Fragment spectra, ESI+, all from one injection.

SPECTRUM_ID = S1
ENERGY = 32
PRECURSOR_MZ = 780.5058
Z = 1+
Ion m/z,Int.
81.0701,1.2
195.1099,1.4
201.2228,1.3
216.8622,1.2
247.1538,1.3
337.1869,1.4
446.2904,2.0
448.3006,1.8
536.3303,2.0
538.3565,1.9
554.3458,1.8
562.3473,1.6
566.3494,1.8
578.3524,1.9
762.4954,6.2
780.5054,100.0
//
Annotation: Losses from the precursor: H2O to 762.4954. Low-mass fragments fit 81.0701 C6H9+. Formula: undetermined. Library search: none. Retention 14.2 min.

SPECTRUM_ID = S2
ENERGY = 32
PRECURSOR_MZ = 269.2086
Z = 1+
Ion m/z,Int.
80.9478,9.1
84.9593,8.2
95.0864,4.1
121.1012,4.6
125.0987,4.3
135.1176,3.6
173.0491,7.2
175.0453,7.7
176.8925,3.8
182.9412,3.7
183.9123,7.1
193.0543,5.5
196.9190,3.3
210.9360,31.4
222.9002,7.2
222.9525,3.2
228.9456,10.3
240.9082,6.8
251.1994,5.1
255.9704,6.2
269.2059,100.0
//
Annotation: Formula: undetermined. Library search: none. The spectrum may be mixed. Retention 14.2 min.

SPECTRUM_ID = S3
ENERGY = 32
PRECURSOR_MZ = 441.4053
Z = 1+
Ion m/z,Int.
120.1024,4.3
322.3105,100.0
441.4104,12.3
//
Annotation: Likely CCCCCCCCC=CCCCCCCCC(=O)NCCC[N+](C)(C)CC(O)CO or a close isomer (C26H53N2O3, [M]+). (p = 0.72). Retention 14.3 min.
Structure candidates for C26H53N2O3 [M]+, most likely first: CCCCCCCCC=CCCCCCCCC(=O)NCCC[N+](C)(C)CC(O)CO 0.72 | something else 0.28

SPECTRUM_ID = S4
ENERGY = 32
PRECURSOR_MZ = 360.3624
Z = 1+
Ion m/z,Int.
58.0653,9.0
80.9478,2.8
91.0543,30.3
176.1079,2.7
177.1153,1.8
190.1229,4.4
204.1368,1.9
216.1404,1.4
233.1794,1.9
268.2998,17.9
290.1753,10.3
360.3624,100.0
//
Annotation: Low-mass fragments fit 91.0543 C7H7+, 58.0653 C3H8N+. Commonly read as 91.0543 (benzyl or tropylium), though other structures fit. Formula: undetermined. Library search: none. The spectrum may be mixed. Retention 14.4 min.

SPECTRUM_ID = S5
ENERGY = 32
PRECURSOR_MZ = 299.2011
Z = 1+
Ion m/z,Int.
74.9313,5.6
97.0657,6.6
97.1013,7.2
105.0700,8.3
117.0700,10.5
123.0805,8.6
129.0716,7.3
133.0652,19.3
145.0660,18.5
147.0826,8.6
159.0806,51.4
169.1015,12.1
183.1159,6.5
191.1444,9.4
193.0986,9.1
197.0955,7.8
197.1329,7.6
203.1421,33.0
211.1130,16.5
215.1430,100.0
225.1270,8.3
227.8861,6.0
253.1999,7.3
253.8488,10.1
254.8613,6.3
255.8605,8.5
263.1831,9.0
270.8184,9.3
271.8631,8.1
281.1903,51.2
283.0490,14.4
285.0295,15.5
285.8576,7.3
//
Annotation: Losses from the precursor: H2O to 281.1903. Low-mass fragments fit 169.1015 C13H13+, 123.0805 C8H11O+, 117.0700 C9H9+. Formula candidates: C20H27O2+ (49% of fragment height). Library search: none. The spectrum may be mixed. Retention 14.6 min.

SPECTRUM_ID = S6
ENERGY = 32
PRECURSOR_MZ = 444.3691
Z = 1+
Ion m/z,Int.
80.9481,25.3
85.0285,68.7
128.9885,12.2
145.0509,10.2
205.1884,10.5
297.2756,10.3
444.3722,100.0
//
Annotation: Low-mass fragments fit 145.0509 C7H5N4+, 85.0285 C4H5O2+. Formula: undetermined. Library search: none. Retention 14.6 min.

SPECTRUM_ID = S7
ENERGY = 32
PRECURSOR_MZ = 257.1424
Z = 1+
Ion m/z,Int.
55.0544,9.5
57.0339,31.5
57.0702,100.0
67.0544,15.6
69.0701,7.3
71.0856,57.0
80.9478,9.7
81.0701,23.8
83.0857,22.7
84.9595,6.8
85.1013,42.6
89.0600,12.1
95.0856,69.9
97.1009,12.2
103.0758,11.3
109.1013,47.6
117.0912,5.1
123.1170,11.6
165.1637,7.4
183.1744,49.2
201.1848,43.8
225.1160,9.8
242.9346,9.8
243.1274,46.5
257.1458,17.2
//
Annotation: Low-mass fragments fit 95.0856 C7H11+, 71.0856 C5H11+, 57.0702 C4H9+. Formula: undetermined. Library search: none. The spectrum may be mixed. Retention 14.6 min.

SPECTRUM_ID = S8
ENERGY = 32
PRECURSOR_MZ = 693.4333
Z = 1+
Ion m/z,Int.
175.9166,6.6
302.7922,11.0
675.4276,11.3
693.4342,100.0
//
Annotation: Tentative composition C40H62NaO8+. Another ion of the same compound would help confirm this. Retention 14.7 min.

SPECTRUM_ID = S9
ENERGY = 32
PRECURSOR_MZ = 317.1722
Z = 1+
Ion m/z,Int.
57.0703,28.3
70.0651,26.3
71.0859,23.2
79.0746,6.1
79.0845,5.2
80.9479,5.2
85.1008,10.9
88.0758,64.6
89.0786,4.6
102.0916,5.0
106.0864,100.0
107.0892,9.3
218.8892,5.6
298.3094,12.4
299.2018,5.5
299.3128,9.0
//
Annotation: Low-mass fragments fit 106.0864 C4H12NO2+, 88.0758 C4H10NO+, 57.0703 C4H9+. Formula: undetermined. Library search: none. The spectrum may be mixed. Retention 14.8 min.

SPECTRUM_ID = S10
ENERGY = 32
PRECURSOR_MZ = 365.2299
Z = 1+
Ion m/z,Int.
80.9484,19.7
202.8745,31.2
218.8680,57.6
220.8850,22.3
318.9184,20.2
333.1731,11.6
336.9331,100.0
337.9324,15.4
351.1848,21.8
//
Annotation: Tentative composition C19H34NaO5+. Another ion of the same compound would help confirm this. Much of the strong signal is not assigned to this ion. The spectrum may be mixed. Retention 14.9 min.

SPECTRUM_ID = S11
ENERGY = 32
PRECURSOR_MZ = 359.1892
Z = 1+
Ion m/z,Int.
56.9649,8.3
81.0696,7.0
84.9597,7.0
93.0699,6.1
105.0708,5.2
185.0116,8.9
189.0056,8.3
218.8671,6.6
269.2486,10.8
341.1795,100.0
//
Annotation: Losses from the precursor: H2O to 341.1795. Low-mass fragments fit 93.0699 C7H9+, 81.0696 C6H9+. Formula: undetermined. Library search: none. Retention 14.9 min.

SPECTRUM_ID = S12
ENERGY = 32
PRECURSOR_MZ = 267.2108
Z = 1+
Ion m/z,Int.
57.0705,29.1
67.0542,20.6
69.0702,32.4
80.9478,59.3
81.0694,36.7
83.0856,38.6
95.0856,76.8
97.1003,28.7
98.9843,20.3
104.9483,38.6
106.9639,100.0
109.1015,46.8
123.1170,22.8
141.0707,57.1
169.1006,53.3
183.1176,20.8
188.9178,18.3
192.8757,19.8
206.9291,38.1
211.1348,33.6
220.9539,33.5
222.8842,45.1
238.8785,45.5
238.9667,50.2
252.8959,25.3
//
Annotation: Ion formula C20H27+; adduct and structure open. Another ion of the same compound would help confirm this. The spectrum may be mixed. Retention 14.9 min.

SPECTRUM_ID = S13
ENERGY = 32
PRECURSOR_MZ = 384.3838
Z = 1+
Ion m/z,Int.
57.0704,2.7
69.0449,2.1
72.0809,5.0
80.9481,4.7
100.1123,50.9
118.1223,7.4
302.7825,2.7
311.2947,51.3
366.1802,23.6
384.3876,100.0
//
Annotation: Low-mass fragments fit 118.1223 C6H16NO+, 100.1123 C6H14N+, 72.0809 C4H10N+. Formula: undetermined. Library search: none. Retention 15.0 min.

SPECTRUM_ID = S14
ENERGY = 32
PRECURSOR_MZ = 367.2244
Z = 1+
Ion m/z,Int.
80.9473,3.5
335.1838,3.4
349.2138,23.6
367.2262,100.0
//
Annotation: Losses from the precursor: H2O to 349.2138. Tentative composition C22H32NaO3+. (p = 0.65). Retention 15.0 min.
Structure candidates for C22H32O3 [M+Na]+, most likely first: anacardic acid diene, CCCC=CCC=CCCCCCCCc1cccc(O)c1C(=O)O 0.18 | C=C(C)C1CCC(C)=CC1c1c(O)cc(CCCCC)c(CO)c1O 0.03 | something else 0.79

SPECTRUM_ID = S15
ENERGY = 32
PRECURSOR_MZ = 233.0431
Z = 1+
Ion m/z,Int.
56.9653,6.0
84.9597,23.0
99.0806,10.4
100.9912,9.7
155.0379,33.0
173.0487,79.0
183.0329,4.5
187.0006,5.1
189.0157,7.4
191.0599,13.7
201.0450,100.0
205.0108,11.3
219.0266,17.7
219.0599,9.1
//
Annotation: Formula: undetermined. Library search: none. The spectrum may be mixed. Retention 15.0 min.

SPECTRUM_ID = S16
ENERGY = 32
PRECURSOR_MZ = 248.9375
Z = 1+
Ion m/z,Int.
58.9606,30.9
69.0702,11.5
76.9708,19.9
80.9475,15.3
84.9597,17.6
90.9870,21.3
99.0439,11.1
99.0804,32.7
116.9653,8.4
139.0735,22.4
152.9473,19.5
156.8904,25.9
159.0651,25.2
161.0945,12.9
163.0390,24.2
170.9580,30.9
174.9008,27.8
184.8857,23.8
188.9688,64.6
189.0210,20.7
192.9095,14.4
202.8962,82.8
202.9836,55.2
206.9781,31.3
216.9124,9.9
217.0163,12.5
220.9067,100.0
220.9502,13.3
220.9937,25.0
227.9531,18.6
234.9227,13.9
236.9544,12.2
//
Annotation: Reads as inorganic or metal-containing ion. (p = 0.80) The spectrum may be mixed. Retention 15.0 min.

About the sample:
Organism or sample type: Homo sapiens
MS platform: Thermo Q Exactive HF-X Orbitrap
Sample: clinical group: low semen quality; material: seminal plasma; birth outcome: Not-live birth; seminal quality: LSQ; chromatography: Reversed phase; Acquity UPLC HSS T3 C18 (100 x 2.1mm, 1.8um)
Study: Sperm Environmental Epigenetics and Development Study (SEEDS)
